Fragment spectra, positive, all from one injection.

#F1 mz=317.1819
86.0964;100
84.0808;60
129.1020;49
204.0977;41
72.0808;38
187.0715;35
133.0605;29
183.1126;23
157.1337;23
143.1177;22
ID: Ion C13H25N4O5+, likely [M+H]+ of C13H24N4O5; structure open. This scan alone may not settle the call. RT 68 s.
Peaks: m/z 204.0977 C7H14N3O4+; m/z 187.0715 C7H11N2O4+; m/z 183.1126 C9H15N2O2+; m/z 157.1337 C8H17N2O+; m/z 143.1177 C7H15N2O+; m/z 133.0605 C4H9N2O3+; m/z 129.1020 C6H13N2O+; m/z 86.0964 C5H12N+; m/z 84.0808 C5H10N+; m/z 72.0808 C4H10N+

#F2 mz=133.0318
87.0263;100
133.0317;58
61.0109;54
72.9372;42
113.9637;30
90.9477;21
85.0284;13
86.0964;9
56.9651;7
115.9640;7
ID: Ion C5H9O2S+, likely [M+H]+ of C5H8O2S; structure open. RT 69 s.
Peaks: m/z 133.0317 C5H9O2S+ (precursor); m/z 87.0263 C4H7S+; m/z 85.0284 C4H5O2+; m/z 61.0109 C2H5S+
Possible structures for C5H8O2S [M+H]+ (probability): 44% 3-methylsulfanyloxolan-2-one, CSC1CCOC1=O; 56% not listed

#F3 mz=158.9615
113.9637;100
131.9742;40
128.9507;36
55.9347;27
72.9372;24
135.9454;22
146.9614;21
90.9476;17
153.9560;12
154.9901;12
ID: Reads as inorganic or metal-containing ion. RT 69 s.

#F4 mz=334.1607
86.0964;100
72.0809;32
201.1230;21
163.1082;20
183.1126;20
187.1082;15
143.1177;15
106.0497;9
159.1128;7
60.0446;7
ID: Ion C13H24N3O7+, likely [M+H]+ of C13H23N3O7; structure open. Class: Polypeptides. RT 70 s.
Peaks: m/z 201.1230 C9H17N2O3+; m/z 187.1082 C8H15N2O3+; m/z 183.1126 C9H15N2O2+; m/z 163.1082 C6H15N2O3+; m/z 159.1128 C7H15N2O2+; m/z 143.1177 C7H15N2O+; m/z 106.0497 C3H8NO3+; m/z 86.0964 C5H12N+; m/z 72.0809 C4H10N+; m/z 60.0446 C2H6NO+
Possible structures for C13H23N3O7 [M+H]+ (probability): 4% Ile-Ser-Asp, CCC(C)C(N)C(=O)NC(CO)C(=O)NC(CC(=O)O)C(=O)O; 3% Ile-Asp-Ser, CCC(C)C(N)C(=O)NC(CC(=O)O)C(=O)NC(CO)C(=O)O; 3% Leu-Ser-Asp, CC(C)CC(N)C(=O)NC(CO)C(=O)NC(CC(=O)O)C(=O)O; 90% not listed

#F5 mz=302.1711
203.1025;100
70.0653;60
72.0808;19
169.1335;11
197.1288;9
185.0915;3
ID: [M+H]+ of C13H23N3O5; a weak lead is Val-Pro-Ser, CC(C)C(N)C(=O)N1CCCC1C(=O)NC(CO)C(=O)O or something close to it. Class: Polypeptides. RT 71 s.
Peaks: m/z 203.1025 C8H15N2O4+; m/z 197.1288 C10H17N2O2+; m/z 169.1335 C9H17N2O+; m/z 72.0808 C4H10N+; m/z 70.0653 C4H8N+
Possible structures for C13H23N3O5 [M+H]+ (probability): 59% Val-Pro-Ser, CC(C)C(N)C(=O)N1CCCC1C(=O)NC(CO)C(=O)O; 41% not listed

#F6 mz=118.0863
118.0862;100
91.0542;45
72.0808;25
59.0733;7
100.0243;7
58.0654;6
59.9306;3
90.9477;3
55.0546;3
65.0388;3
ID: Ion formula C5H12NO2+; adduct and structure open. Possibly formed in the source. RT 71 s.

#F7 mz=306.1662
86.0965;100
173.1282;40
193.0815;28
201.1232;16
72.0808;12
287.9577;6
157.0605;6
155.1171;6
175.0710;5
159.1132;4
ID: [M+H]+ of C12H23N3O6; a weak lead is Leu-Ser-Ser, CC(C)CC(N)C(=O)NC(CO)C(=O)NC(CO)C(=O)O or something close to it. Class: Polypeptides. RT 71 s.
Peaks: m/z 201.1232 C9H17N2O3+; m/z 193.0815 C6H13N2O5+; m/z 175.0710 C6H11N2O4+; m/z 173.1282 C8H17N2O2+; m/z 159.1132 C7H15N2O2+; m/z 157.0605 C6H9N2O3+; m/z 155.1171 C8H15N2O+; m/z 86.0965 C5H12N+; m/z 72.0808 C4H10N+
Possible structures for C12H23N3O6 [M+H]+ (probability): 39% Leu-Ser-Ser, CC(C)CC(N)C(=O)NC(CO)C(=O)NC(CO)C(=O)O; 8% Ile-Ser-Ser, CCC(C)C(N)C(=O)NC(CO)C(=O)NC(CO)C(=O)O; 53% not listed

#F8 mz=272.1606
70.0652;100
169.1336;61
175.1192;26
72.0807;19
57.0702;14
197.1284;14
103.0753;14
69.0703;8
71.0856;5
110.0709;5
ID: Likely Pro-Val-Gly, CC(C)C(NC(=O)C1CCCN1)C(=O)NCC(=O)O or a close isomer (C12H21N3O4, [M+H]+). Class: Carboxylic acids and derivatives. RT 72 s.
Peaks: m/z 197.1284 C10H17N2O2+; m/z 169.1336 C9H17N2O+; m/z 110.0709 C5H8N3+; m/z 103.0753 C5H11O2+; m/z 72.0807 C4H10N+; m/z 71.0856 C5H11+; m/z 70.0652 C4H8N+; m/z 69.0703 C5H9+; m/z 57.0702 C4H9+
Possible structures for C12H21N3O4 [M+H]+ (probability): 77% Pro-Val-Gly, CC(C)C(NC(=O)C1CCCN1)C(=O)NCC(=O)O; 23% not listed

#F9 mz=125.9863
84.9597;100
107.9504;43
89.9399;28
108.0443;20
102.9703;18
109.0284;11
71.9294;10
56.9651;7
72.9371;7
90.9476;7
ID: Reads as inorganic or metal-containing ion. RT 73 s.

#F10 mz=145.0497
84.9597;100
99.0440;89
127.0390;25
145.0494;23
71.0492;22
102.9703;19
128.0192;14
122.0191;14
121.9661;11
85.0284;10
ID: Best ion formula, uncertain: C6H9O4+. RT 73 s.

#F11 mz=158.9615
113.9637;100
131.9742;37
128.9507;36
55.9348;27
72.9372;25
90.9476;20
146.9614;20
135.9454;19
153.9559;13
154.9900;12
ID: Reads as inorganic or metal-containing ion. RT 74 s.

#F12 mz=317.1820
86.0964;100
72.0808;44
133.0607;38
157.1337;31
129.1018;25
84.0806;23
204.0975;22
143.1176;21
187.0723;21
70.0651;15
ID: [M+H]+ of C13H24N4O5; a weak lead is Ile-Ala-Asn, CCC(C)C(N)C(=O)NC(C)C(=O)NC(CC(N)=O)C(=O)O or something close to it. Class: Polypeptides. RT 75 s.
Peaks: m/z 204.0975 C7H14N3O4+; m/z 187.0723 C7H11N2O4+; m/z 157.1337 C8H17N2O+; m/z 143.1176 C7H15N2O+; m/z 133.0607 C4H9N2O3+; m/z 129.1018 C6H13N2O+; m/z 86.0964 C5H12N+; m/z 84.0806 C5H10N+; m/z 72.0808 C4H10N+; m/z 70.0651 C4H8N+
Possible structures for C13H24N4O5 [M+H]+ (probability): 41% Ile-Ala-Asn, CCC(C)C(N)C(=O)NC(C)C(=O)NC(CC(N)=O)C(=O)O; 59% not listed

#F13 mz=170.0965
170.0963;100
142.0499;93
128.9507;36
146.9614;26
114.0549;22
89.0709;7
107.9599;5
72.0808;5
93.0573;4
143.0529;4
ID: Best ion formula, uncertain: C12H12N+. This scan alone may not settle the call. Much of the strong signal is not assigned to this ion. RT 75 s.

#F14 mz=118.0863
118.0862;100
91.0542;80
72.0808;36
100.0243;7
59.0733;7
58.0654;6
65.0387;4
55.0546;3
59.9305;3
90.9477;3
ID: Ion formula C5H12NO2+; adduct and structure open. This scan alone may not settle the call. RT 77 s.

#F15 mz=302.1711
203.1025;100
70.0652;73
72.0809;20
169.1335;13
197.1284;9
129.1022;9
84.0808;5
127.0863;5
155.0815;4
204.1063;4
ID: [M+H]+ of C13H23N3O5; a weak lead is Val-Pro-Ser, CC(C)C(N)C(=O)N1CCCC1C(=O)NC(CO)C(=O)O or something close to it. Class: Polypeptides. RT 77 s.
Peaks: m/z 203.1025 C8H15N2O4+; m/z 197.1284 C10H17N2O2+; m/z 169.1335 C9H17N2O+; m/z 129.1022 C6H13N2O+; m/z 127.0863 C6H11N2O+; m/z 84.0808 C5H10N+; m/z 72.0809 C4H10N+; m/z 70.0652 C4H8N+
Possible structures for C13H23N3O5 [M+H]+ (probability): 59% Val-Pro-Ser, CC(C)C(N)C(=O)N1CCCC1C(=O)NC(CO)C(=O)O; 41% not listed

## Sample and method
Source given for the study: Mammalia
Instrument: Q Exactive
Method: LC-MS/MS, Q Exactive, DDA
Extract: 50% methanol
Material: in vitro digested food
Data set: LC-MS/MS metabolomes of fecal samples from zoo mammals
